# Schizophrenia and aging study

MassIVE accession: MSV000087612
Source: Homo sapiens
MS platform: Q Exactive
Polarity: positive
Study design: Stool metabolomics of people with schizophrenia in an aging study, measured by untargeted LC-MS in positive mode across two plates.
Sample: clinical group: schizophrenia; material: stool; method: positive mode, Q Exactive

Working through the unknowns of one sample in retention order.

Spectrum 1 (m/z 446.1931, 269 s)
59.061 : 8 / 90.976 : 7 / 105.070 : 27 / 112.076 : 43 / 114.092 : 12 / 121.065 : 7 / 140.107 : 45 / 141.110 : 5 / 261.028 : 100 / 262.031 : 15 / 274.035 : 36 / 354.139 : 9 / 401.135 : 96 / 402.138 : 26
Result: Mass differences fit C2H7N to 401.135. Low-mass fragments fit 140.107 C8H14NO+, 121.065 C8H9O+, 114.092 C6H12NO+, 112.076 C6H10NO+, 105.070 C8H9+, 59.061 C2H7N2+. Candidate ion formulas, none certain: C23H32N3O2S2+ (score 0.16, explains 78%). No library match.

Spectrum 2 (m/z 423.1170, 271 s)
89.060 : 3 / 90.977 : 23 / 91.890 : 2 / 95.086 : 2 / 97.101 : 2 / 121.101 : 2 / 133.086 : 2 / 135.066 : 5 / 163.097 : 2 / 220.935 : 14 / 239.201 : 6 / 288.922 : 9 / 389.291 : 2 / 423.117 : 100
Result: Composition C21H24N2NaO2S2+; not identified further. This ion alone may not settle the call.

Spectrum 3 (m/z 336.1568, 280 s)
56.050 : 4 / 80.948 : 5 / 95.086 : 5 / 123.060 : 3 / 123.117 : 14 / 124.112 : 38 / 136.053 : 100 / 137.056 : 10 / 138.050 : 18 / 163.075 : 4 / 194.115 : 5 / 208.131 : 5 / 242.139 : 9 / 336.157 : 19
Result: Ion formula probably C15H27ClNO5+.
Assigned peaks: 56.050 = C3H6N+; 95.086 = C7H11+; 123.117 = C9H15+; 124.112 = C8H14N+; 136.053 = C5H11ClNO+; 242.139 = C12H20NO4+; 336.157 = precursor
Candidates for C15H26ClNO5 [M+H]+, with the chance of each: CC1(C)CC(OC(=O)CCC(=O)O)CC(C)(C)N1OCCCl (in silico), p=0.15; none of these, p=0.85

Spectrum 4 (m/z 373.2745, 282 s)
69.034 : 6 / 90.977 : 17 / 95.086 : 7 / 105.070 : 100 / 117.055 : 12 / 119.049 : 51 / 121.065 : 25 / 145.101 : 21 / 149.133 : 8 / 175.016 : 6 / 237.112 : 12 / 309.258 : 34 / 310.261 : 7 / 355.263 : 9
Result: C24H37O3+; most likely C24H36O3 as [M+H]+. No structure assigned. Likely class: Steroids and steroid derivatives.
Assigned peaks: 69.034 = C4H5O+; 95.086 = C7H11+; 105.070 = C8H9+; 117.055 = C5H9O3+; 119.049 = C8H7O+; 121.065 = C8H9O+; 145.101 = C11H13+; 149.133 = C11H17+; 309.258 = C23H33+; 355.263 = C24H35O2+

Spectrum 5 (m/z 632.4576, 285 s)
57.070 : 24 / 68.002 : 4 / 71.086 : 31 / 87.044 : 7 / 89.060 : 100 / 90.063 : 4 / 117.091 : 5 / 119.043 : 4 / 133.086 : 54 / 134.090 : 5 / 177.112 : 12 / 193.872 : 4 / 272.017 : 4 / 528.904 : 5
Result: [M+NH4]+ of C30H62O12; a weak lead is CCCCCCCCOCCOCCOCCOCCOCCOCCOCCOCCOCCOCCOCCO or something close to it.
Assigned peaks: 57.070 = C4H9+; 71.086 = C5H11+; 87.044 = C4H7O2+; 89.060 = C4H9O2+; 117.091 = C6H13O2+; 133.086 = C6H13O3+; 177.112 = C8H17O4+
Candidates for C30H62O12 [M+NH4]+, with the chance of each: CCCCCCCCOCCOCCOCCOCCOCCOCCOCCOCCOCCOCCOCCO, p=0.43; none of these, p=0.57

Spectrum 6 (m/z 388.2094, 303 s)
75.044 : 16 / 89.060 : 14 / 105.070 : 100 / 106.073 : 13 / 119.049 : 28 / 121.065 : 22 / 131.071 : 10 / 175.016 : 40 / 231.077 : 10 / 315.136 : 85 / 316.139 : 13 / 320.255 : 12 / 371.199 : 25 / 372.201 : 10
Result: Low-mass fragments fit 131.071 C6H11O3+, 121.065 C8H9O+, 105.070 C8H9+, 89.060 C4H9O2+, 75.044 C3H7O2+. No confident formula. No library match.

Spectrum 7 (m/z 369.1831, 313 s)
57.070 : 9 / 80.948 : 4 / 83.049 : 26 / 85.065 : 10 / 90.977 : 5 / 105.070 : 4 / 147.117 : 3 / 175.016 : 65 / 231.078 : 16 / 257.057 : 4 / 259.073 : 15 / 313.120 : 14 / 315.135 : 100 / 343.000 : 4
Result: Mass differences fit C4H8 to 313.120. Candidate ion formulas, none certain: C19H30O5P+ (score 0.58, explains 85%). Assuming C19H30O5P+: fragment formulas: 315.135 C15H24O5P+, 313.120 C15H22O5P+, 259.073 C11H16O5P+, 231.078 C10H16O4P+, 175.016 C6H8O4P+, 85.065 C5H9O+, 83.049 C5H7O+, 57.070 C4H9+. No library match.

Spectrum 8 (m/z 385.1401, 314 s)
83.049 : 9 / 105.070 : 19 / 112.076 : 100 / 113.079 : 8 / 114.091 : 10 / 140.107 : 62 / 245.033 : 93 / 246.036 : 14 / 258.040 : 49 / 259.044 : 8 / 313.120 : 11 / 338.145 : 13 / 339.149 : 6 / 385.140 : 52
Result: [M+H]+ of C21H24N2OS2; a weak lead is CSc1ccc2c(c1)N(CCC1CCCC(=O)N1C)c1ccccc1S2 or something close to it.
Assigned peaks: 83.049 = C5H7O+; 105.070 = C8H9+; 112.076 = C6H10NO+; 114.091 = C6H12NO+; 140.107 = C8H14NO+; 245.033 = C13H11NS2+•; 258.040 = C14H12NS2+; 338.145 = C20H22N2OS+•; 385.140 = precursor
Candidates for C21H24N2OS2 [M+H]+, with the chance of each: CSc1ccc2c(c1)N(CCC1CCCC(=O)N1C)c1ccccc1S2, p=0.40; CSc1ccc2c(c1)N(CCC1CCCCN1C=O)c1ccccc1S2, p=0.12; none of these, p=0.48

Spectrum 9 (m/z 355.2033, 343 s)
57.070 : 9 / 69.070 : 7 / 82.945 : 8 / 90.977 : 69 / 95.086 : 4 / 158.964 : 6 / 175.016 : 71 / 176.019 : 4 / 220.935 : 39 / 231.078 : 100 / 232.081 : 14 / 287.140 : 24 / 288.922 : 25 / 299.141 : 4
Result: Ion formula probably C21H32KO2+. This ion alone may not settle the call.
Assigned peaks: 57.070 = C4H9+; 69.070 = C5H9+; 95.086 = C7H11+; 175.016 = C8H8KO2+; 231.078 = C12H16KO2+; 287.140 = C16H24KO2+; 299.141 = C17H24KO2+

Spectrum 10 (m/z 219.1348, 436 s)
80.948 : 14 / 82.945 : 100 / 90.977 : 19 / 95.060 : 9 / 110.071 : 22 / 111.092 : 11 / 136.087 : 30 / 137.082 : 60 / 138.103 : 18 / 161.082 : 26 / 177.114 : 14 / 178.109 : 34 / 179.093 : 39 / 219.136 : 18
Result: Ion formula probably C10H15N6+. This ion alone may not settle the call.
Assigned peaks: 95.060 = C5H7N2+; 110.071 = C5H8N3+; 111.092 = C6H11N2+; 136.087 = C7H10N3+; 137.082 = C6H9N4+; 138.103 = C7H12N3+; 161.082 = C8H9N4+; 178.109 = C8H12N5+; 219.136 = precursor

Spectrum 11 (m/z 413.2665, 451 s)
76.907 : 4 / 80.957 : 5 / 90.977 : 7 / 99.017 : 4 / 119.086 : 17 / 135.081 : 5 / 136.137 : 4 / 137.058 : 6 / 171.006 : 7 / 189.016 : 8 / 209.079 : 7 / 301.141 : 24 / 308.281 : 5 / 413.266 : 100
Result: [M+Na]+ of C24H38O4; a weak lead is Diisooctyl phthalate, CC(C)CCCCCOC(=O)c1ccccc1C(=O)OCCCCCC(C)C or something close to it.
Assigned peaks: 119.086 = C9H11+; 135.081 = C9H11O+; 137.058 = C6H10NaO2+; 189.016 = C8H6NaO4+; 209.079 = C9H14NaO4+; 301.141 = C16H22NaO4+; 413.266 = precursor
Candidates for C24H38O4 [M+Na]+, with the chance of each: Dioctyl Phthalate, CCCCCCCCOC(=O)c1ccccc1C(=O)OCCCCCCCC, p=0.30; Diisooctyl phthalate, CC(C)CCCCCOC(=O)c1ccccc1C(=O)OCCCCCC(C)C, p=0.19; CCCCCCC(C)OC(=O)c1ccccc1C(=O)OC(C)CCCCCC, p=0.05; none of these, p=0.46

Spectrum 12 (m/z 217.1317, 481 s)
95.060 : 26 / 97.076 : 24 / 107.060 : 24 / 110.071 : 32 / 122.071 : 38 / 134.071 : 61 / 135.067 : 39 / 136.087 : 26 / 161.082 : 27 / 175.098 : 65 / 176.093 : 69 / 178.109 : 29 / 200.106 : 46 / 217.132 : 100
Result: Mass differences fit NH3 to 200.106. Low-mass fragments fit 161.082 C8H9N4+, 107.060 C6H7N2+, 97.076 C5H9N2+, 95.060 C5H7N2+. No confident formula. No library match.
